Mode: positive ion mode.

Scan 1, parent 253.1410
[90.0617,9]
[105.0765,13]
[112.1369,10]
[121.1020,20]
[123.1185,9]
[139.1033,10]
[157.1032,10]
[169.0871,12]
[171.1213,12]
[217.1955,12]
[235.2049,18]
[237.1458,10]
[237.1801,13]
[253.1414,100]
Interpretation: Composition C12H22NaO4+; not identified further. This ion alone may not settle the call. tR 5.7 min.

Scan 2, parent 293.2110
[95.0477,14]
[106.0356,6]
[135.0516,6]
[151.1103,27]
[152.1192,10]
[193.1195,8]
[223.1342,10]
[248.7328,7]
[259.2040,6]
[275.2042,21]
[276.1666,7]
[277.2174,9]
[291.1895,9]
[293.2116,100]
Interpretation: Composition C18H29O3+; not identified further. tR 5.7 min.

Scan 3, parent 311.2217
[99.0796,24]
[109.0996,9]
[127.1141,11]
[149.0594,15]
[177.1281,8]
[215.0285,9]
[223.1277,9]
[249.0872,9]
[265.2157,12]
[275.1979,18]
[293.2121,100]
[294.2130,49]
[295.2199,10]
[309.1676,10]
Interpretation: Composition C18H31O4+; not identified further. tR 5.7 min.

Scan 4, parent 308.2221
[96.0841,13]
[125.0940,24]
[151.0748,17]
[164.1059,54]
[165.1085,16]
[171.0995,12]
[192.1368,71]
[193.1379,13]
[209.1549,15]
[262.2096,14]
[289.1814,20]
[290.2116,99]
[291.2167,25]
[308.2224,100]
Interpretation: Composition C18H30NO3+; not identified further. tR 5.8 min.

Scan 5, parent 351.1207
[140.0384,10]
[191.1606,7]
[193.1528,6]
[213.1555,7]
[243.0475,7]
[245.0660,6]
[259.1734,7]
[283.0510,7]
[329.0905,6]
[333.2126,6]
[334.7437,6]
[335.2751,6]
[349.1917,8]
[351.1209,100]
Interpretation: Tentative composition C19H20NaO5+. This ion alone may not settle the call. tR 5.8 min.

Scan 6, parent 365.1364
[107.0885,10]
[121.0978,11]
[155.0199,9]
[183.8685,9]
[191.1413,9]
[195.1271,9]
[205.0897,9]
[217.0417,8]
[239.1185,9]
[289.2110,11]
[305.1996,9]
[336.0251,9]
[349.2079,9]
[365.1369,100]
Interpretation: Composition C20H22NaO5+; not identified further. This ion alone may not settle the call. tR 5.8 min.

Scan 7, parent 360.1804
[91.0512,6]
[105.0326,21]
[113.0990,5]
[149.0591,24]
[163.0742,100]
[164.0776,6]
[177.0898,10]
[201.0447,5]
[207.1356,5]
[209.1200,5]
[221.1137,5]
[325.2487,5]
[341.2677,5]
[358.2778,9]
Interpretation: [M+NH4]+ of C20H22O5; probably Di(propylene glycol) dibenzoate, CC(COCC(C)OC(=O)c1ccccc1)OC(=O)c1ccccc1 or a near isomer. Likely class: Benzene and substituted derivatives. tR 5.8 min.
Peak formulas, by exact mass: 105.0326 C7H5O+; 149.0591 C9H9O2+; 163.0742 C10H11O2+; 177.0898 C11H13O2+
Possible structures for C20H22O5 [M+NH4]+ (probability): Di(propylene glycol) dibenzoate, CC(COCC(C)OC(=O)c1ccccc1)OC(=O)c1ccccc1 (0.43); 2-(2-benzoyloxypropoxy)propyl benzoate, CC(COC(=O)c1ccccc1)OCC(C)OC(=O)c1ccccc1 (0.13); something else (0.44)

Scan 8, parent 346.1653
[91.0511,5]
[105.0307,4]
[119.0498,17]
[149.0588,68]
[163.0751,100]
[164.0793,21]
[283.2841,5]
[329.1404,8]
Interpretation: Composition C19H24NO5+; not identified further. This scan alone may not settle the call. tR 5.8 min.
Peak formulas, by exact mass: 149.0588 C9H9O2+; 163.0751 C10H11O2+

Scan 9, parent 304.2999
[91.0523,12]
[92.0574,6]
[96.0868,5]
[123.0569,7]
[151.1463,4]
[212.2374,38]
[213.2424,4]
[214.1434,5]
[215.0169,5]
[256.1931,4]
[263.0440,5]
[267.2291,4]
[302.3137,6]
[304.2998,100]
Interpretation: Tentatively Benzododecinium, CCCCCCCCCCCC[N+](C)(C)Cc1ccccc1 or a related isomer (C21H38N, [M]+). tR 5.8 min.

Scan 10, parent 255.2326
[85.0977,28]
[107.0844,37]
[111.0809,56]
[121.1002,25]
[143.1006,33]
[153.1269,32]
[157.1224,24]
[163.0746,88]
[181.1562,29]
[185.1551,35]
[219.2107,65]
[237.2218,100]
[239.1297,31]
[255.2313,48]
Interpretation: Composition C16H31O2+; not identified further. Some main peaks are unassigned, so the spectrum may be mixed. tR 5.8 min.

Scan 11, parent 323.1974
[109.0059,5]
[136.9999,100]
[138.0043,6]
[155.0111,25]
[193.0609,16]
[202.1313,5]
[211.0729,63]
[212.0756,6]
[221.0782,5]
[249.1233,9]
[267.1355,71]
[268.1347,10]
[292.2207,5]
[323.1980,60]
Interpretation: Tentative composition C15H32O5P+. tR 5.9 min.
Peak formulas, by exact mass: 136.9999 C3H6O4P+; 193.0609 C7H14O4P+; 211.0729 C7H16O5P+; 249.1233 C11H22O4P+ (loss of C4H10O); 267.1355 C11H24O5P+ (loss of C4H8); 323.1980 C15H32O5P+ (precursor)
Possible structures for C15H31O5P [M+H]+ (probability): butyl 3-dibutoxyphosphorylpropanoate, CCCCOC(=O)CCP(=O)(OCCCC)OCCCC (0.42); butyl 2-dibutoxyphosphorylpropanoate, CCCCOC(=O)C(C)P(=O)(OCCCC)OCCCC (0.07); something else (0.51)

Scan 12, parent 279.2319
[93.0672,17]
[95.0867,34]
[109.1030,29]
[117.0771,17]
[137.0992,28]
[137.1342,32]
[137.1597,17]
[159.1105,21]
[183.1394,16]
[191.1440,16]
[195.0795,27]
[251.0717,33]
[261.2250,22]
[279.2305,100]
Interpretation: Tentative composition C18H31O2+. Some main peaks are unassigned, so the spectrum may be mixed. tR 5.9 min.

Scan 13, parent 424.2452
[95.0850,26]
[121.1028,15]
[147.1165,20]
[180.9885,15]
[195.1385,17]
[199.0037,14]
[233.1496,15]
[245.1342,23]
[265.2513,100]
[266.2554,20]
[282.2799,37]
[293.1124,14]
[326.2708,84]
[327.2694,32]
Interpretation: Tentatively 2-(hexadecanoylamino)-3-phosphonooxypropanoic acid, CCCCCCCCCCCCCCCC(=O)NC(COP(=O)(O)O)C(=O)O or a related isomer (C19H38NO7P, [M+H]+). tR 5.9 min.

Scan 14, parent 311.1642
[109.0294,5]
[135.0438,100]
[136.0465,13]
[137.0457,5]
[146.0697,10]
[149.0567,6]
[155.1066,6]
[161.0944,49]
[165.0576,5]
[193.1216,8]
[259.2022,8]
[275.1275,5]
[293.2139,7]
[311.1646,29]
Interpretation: Tentatively Avobenzone, COc1ccc(C(=O)CC(=O)c2ccc(C(C)(C)C)cc2)cc1 or a related isomer (C20H22O3, [M+H]+). Likely class: Linear 1,3-diarylpropanoids. tR 6.1 min.
Peak formulas, by exact mass: 135.0438 C8H7O2+; 155.1066 C9H15O2+; 161.0944 C11H13O+; 193.1216 C12H17O2+; 311.1646 C20H23O3+ (precursor)
Possible structures for C20H22O3 [M+H]+ (probability): Avobenzone, COc1ccc(C(=O)CC(=O)c2ccc(C(C)(C)C)cc2)cc1 (0.48); something else (0.52)

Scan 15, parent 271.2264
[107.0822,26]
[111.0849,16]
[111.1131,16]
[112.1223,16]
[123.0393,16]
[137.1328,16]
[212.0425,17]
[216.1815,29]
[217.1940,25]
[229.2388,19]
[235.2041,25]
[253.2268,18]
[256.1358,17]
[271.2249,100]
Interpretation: Tentative composition C16H31O3+. This scan alone may not settle the call. Some main peaks are unassigned, so the spectrum may be mixed. tR 6.1 min.

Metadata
Source: Homo sapiens
MS platform: maXis
Preparation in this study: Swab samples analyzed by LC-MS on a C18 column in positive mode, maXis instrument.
Method: C18 column, positive mode, maXis
Material: skin swab, ear
Study: Surferbiome London
Tags: surferbiome, american gut
MassIVE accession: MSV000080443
